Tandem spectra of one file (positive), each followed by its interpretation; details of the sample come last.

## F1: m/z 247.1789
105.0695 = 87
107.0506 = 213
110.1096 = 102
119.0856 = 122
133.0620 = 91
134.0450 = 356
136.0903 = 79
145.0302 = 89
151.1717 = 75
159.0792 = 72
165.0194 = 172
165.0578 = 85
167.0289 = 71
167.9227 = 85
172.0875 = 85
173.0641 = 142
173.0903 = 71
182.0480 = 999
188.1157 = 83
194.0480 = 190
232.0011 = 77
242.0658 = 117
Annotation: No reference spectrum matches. No formula scored well. Fragments with one fitting formula: 119.0856 C9H11+, 105.0695 C8H9+. tR 5.8 min.

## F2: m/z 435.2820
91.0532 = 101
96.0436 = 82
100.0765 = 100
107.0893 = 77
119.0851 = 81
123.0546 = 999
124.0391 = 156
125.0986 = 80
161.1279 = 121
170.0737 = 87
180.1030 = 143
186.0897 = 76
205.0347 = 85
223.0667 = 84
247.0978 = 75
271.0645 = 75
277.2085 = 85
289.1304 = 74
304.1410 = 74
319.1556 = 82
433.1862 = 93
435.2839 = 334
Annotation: Tentative composition C27H40NaO3+. This ion alone may not settle the call. Some main peaks are unassigned, so the spectrum may be mixed. tR 5.4 min.

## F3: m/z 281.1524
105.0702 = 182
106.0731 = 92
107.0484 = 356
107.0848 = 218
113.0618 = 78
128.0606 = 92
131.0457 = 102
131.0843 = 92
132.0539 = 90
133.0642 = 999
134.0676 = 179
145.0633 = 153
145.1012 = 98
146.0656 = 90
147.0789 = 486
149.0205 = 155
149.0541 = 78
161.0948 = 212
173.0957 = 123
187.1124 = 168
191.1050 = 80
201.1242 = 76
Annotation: Tentative composition C19H21O2+. Confidence 0.80. tR 5.5 min.
Annotated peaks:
- 191.1050 = C12H15O2+
- 187.1124 = C13H15O+
- 173.0957 = C12H13O+
- 161.0948 = C11H13O+
- 147.0789 = C10H11O+
- 145.1012 = C11H13+
- 145.0633 = C10H9O+
- 133.0642 = C9H9O+
- 131.0843 = C10H11+
- 107.0848 = C8H11+
- 107.0484 = C7H7O+
- 105.0702 = C8H9+

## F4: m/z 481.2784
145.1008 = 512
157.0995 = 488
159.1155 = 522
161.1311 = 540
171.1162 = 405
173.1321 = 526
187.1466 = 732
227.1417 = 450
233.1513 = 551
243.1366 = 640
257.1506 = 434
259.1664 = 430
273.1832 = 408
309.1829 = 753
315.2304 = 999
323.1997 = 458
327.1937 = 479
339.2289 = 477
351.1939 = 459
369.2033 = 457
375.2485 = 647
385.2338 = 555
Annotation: Tentative composition C26H41O8+. Confidence 0.76. tR 5.4 min.
Annotated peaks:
- 385.2338 = C24H33O4+
- 375.2485 = C23H35O4+
- 369.2033 = C23H29O4+
- 351.1939 = C23H27O3+
- 339.2289 = C23H31O2+
- 315.2304 = C21H31O2+
- 273.1832 = C18H25O2+
- 259.1664 = C17H23O2+
- 257.1506 = C17H21O2+
- 243.1366 = C16H19O2+
- 233.1513 = C15H21O2+
- 227.1417 = C16H19O+
- 187.1466 = C14H19+
- 173.1321 = C13H17+
- 171.1162 = C13H15+
- 161.1311 = C12H17+
- 159.1155 = C12H15+
- 157.0995 = C12H13+
- 145.1008 = C11H13+

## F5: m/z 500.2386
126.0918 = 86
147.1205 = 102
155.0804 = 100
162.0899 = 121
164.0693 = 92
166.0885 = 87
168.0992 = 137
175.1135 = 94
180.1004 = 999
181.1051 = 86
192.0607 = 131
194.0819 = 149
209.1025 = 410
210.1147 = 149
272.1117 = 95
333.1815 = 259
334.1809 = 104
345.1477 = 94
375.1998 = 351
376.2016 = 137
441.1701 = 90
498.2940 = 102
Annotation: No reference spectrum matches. No formula scored well. Fragments with one fitting formula: 126.0918 C7H12NO+. tR 5.3 min.

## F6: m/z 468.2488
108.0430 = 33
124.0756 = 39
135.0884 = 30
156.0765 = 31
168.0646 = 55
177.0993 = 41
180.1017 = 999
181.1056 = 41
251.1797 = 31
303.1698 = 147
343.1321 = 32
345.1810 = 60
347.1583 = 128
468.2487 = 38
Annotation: Tentative composition C26H34N3O5+. Confidence 0.53. tR 5.3 min.
Annotated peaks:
- 468.2487 = precursor
- 347.1583 = C18H23N2O5+
- 303.1698 = C17H23N2O3+
- 180.1017 = C10H14NO2+
- 168.0646 = C8H10NO3+

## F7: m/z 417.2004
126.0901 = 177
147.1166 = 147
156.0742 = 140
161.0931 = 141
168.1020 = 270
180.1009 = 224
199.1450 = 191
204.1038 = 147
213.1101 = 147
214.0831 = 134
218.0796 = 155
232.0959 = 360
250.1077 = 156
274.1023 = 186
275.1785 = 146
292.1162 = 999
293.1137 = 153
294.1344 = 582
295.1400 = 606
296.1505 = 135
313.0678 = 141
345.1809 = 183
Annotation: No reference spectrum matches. No formula scored well. Fragments with one fitting formula: 147.1166 C11H15+. tR 5.7 min.

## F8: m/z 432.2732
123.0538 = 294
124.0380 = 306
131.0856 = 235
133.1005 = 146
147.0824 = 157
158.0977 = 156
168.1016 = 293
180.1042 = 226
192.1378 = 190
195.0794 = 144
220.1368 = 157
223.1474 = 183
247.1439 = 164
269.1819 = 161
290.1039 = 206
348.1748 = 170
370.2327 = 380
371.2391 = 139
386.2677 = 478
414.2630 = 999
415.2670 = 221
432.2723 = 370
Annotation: Tentative composition C25H38NO5+. Confidence 0.80. tR 5.2 min.
Annotated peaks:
- 432.2723 = precursor
- 414.2630 = C25H36NO4+
- 386.2677 = C24H36NO3+
- 223.1474 = C17H19+
- 195.0794 = C14H11O+
- 192.1378 = C12H18NO+
- 168.1016 = C9H14NO2+
- 133.1005 = C10H13+
- 131.0856 = C10H11+
- 124.0380 = C6H6NO2+

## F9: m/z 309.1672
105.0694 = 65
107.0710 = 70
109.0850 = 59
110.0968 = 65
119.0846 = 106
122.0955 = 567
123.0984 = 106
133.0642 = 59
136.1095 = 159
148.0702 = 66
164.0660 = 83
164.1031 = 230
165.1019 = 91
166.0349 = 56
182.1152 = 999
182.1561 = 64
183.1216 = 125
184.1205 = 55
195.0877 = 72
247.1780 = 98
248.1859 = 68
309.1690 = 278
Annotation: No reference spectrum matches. No formula scored well. Fragments with one fitting formula: 110.0968 C7H12N+, 105.0694 C8H9+. tR 5.9 min.

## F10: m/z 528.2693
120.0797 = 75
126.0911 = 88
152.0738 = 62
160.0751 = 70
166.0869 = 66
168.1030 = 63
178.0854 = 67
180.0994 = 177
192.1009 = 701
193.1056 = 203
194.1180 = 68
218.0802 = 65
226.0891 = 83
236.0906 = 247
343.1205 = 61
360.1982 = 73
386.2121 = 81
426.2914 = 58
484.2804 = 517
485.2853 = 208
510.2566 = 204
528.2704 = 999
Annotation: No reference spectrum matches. Formula candidates: C24H44NNaO8P+ (94% of fragment height). Neutral losses: H2O to 510.2566, CO2 to 484.2804. Fragments with one fitting formula: 166.0869 C9H12NO2+. tR 5.3 min.

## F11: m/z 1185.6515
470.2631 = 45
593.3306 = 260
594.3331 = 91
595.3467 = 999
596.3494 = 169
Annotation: Tentative composition C66H89N8O12+. This ion alone may not settle the call. Some main peaks are unassigned, so the spectrum may be mixed. tR 5.3 min.

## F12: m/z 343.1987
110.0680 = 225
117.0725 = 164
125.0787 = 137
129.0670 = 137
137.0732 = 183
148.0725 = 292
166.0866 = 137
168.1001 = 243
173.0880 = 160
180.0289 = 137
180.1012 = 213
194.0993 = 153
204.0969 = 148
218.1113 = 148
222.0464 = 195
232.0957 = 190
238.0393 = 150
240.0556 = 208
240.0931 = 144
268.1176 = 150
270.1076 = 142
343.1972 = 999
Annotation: Tentative composition C18H28N2NaO3+. This ion alone may not settle the call. tR 6.1 min.

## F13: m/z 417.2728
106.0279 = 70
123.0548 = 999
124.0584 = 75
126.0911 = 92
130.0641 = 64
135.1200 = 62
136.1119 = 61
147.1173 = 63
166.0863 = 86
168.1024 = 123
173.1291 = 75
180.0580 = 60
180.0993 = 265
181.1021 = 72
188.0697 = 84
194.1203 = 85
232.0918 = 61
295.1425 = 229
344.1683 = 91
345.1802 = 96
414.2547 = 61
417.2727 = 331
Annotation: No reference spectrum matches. No formula scored well. Fragments with one fitting formula: 147.1173 C11H15+, 136.1119 C9H14N+. tR 5.9 min.

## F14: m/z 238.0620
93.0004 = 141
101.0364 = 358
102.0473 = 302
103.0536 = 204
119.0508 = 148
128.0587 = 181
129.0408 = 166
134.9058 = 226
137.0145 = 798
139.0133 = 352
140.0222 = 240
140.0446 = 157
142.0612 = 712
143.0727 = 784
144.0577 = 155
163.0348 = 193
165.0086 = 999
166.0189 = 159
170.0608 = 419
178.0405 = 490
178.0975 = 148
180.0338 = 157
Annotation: Tentative composition C12H13ClNO2+. tR 6.0 min.

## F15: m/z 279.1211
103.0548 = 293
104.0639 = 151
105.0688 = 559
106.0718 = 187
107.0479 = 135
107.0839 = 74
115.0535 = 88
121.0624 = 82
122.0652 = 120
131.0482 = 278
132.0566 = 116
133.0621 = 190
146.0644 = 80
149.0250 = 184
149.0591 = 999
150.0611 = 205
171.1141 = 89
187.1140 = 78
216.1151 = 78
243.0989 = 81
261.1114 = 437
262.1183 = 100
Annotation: Likely formula C15H18O5 ([M+H]+, ion C15H19O5+). Confidence 0.80. tR 5.5 min.
Annotated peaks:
- 261.1114 = C15H17O4+
- 243.0989 = C15H15O3+
- 149.0591 = C9H9O2+
- 131.0482 = C9H7O+
- 115.0535 = C9H7+
- 107.0839 = C8H11+
- 107.0479 = C7H7O+
- 105.0688 = C8H9+
- 103.0548 = C8H7+
Ranked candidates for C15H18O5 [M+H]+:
- CC(CC(=O)CC(C)c1ccc(C(=O)O)cc1)C(=O)O (in silico) (15%)
- none of these (85%)

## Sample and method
Listed for the study as a whole: Homo sapiens, Rattus norvegicus
MS platform: maXis
Preparation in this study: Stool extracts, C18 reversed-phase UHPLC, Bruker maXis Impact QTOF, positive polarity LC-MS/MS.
Material: stool
Method: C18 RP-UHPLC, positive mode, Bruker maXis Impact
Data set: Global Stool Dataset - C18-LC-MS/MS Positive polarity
